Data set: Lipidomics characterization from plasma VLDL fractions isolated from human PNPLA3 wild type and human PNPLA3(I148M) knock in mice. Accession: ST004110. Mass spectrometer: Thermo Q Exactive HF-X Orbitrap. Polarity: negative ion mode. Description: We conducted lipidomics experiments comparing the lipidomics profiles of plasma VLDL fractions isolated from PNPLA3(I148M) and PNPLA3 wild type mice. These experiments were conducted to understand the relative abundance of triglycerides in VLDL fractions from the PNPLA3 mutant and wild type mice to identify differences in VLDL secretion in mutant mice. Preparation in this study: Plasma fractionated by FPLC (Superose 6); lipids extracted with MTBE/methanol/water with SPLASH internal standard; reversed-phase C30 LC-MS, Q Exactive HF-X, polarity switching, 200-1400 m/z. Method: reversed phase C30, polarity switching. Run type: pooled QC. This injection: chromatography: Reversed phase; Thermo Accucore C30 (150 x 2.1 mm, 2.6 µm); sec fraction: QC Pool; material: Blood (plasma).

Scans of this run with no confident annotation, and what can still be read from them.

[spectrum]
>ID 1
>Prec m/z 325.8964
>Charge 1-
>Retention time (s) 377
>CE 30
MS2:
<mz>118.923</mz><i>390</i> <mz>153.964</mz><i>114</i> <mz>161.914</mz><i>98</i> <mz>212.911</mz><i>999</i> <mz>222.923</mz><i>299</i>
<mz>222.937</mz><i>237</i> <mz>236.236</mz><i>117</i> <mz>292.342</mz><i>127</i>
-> Likely inorganic or metal-containing ion. Estimated probability 0.80.

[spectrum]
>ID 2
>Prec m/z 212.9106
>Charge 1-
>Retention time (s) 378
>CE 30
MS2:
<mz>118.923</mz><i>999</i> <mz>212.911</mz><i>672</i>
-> Likely inorganic or metal-containing ion. Estimated probability 0.80.

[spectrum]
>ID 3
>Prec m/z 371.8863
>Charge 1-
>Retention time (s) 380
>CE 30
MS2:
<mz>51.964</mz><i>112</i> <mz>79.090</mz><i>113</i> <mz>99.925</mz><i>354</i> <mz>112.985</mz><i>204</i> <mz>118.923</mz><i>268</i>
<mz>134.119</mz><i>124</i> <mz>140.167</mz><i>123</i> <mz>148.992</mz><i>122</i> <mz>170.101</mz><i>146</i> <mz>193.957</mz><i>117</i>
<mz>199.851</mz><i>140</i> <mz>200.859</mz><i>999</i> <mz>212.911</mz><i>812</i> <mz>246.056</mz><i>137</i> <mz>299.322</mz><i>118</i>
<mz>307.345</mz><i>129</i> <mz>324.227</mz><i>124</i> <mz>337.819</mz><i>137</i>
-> Likely inorganic or metal-containing ion. Estimated probability 0.80.

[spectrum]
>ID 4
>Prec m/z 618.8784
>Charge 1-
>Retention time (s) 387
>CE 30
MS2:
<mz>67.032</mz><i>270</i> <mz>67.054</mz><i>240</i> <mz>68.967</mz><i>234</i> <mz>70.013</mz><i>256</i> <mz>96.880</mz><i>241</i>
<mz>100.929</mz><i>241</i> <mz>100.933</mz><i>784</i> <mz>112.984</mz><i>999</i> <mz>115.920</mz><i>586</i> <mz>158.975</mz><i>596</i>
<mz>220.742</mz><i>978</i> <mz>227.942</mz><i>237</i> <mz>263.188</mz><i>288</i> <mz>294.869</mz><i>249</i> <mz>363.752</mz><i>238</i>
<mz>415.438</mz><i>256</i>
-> Likely inorganic or metal-containing ion. Estimated probability 0.65.

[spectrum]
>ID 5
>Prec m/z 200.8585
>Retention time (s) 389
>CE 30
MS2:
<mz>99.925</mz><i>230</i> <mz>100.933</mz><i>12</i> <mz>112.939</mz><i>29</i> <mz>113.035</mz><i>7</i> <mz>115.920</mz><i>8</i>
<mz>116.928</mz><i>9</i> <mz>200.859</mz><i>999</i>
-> Likely inorganic or metal-containing ion. Estimated probability 0.80.

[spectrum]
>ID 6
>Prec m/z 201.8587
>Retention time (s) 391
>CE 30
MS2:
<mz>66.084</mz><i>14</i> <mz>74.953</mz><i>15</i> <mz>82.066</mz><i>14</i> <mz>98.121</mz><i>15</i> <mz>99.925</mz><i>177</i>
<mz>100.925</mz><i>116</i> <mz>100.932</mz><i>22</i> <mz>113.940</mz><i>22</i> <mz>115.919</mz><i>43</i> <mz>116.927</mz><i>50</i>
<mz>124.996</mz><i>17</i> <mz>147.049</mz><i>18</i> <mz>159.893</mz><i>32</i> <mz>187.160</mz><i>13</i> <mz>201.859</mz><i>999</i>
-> Likely inorganic or metal-containing ion. Estimated probability 0.80.

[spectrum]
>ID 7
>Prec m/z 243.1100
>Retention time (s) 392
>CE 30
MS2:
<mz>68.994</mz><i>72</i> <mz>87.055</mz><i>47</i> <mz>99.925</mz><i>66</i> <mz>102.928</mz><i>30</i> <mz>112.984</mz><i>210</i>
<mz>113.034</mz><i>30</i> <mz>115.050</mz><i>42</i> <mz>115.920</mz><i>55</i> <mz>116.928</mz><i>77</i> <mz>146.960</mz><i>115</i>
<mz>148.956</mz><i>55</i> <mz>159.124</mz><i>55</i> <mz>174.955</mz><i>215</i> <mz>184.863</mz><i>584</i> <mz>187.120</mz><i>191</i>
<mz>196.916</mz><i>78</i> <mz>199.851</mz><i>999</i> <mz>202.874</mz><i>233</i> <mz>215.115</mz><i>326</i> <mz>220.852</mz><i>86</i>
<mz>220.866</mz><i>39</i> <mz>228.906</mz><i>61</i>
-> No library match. No confident formula. Precursor loses CO to 215.115. The spectrum may be mixed.

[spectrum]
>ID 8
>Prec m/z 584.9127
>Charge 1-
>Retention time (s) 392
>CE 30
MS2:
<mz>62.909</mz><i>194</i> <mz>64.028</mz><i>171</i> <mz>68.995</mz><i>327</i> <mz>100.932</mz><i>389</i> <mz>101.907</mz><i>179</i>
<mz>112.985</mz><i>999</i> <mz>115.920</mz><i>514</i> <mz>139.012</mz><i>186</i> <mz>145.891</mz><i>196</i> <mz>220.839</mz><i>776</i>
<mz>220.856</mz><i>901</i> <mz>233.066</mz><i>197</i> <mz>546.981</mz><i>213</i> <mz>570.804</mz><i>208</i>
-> Likely inorganic or metal-containing ion. Estimated probability 0.65.
